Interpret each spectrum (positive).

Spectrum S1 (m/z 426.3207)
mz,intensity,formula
81.076,11,
119.089,12,
133.104,12,
135.122,13,
147.121,19,
157.105,11,
159.120,21,
161.135,12,C12H17+
173.134,12,C13H17+
213.165,14,C16H21+
245.155,13,
355.264,100,C24H35O2+ (H9NO3 lost)
356.266,16,
373.274,15,C24H37O3+ (2 H2O + NH3 lost)
Interpretation: [M+NH4]+ of C24H40O5; a weak lead is cholic acid, CC(CCC(=O)O)C1CCC2C3C(O)CC4CC(O)CCC4(C)C3CC(O)C12C or something close to it. Class: Steroids and steroid derivatives. tR 328 s.

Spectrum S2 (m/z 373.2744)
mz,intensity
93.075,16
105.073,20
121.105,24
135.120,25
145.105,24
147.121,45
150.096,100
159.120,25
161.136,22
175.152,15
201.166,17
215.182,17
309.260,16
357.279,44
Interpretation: Composition C24H37O3+; not identified further. Much of the strong signal is not assigned to this ion. tR 353 s.

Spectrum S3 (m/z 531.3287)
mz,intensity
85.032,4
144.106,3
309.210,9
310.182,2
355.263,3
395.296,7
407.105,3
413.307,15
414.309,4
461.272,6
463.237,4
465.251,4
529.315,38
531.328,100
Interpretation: Tentative composition C29H48NaO7+. tR 324 s.

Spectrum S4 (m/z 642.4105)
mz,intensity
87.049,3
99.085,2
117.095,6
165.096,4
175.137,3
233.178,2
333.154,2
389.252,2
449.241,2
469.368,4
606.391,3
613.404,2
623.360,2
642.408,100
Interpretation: Losses from the precursor: 2 H2O to 606.391. No formula scored well. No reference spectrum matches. tR 452 s.

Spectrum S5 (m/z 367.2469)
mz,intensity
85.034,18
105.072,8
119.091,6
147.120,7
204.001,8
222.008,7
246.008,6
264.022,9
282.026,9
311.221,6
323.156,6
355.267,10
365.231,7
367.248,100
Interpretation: Tentative composition C21H35O5+. A better scan would help confirm this. tR 358 s.

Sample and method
Source: Mus musculus
Mass spectrometer: impact
Study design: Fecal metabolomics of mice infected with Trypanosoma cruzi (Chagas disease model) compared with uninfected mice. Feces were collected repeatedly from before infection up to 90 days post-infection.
Treatment: Trypanosoma cruzi infection (CL+Luc)
Extract: 50% methanol
Infection phase: post
Latitude and longitude as deposited: 32.84 N, 117.26 W
Health: Chagas disease (infected)
Material: feces
Method: LC-MS C18 positive ESI, maXis Impact
Time: day 7 post-infection
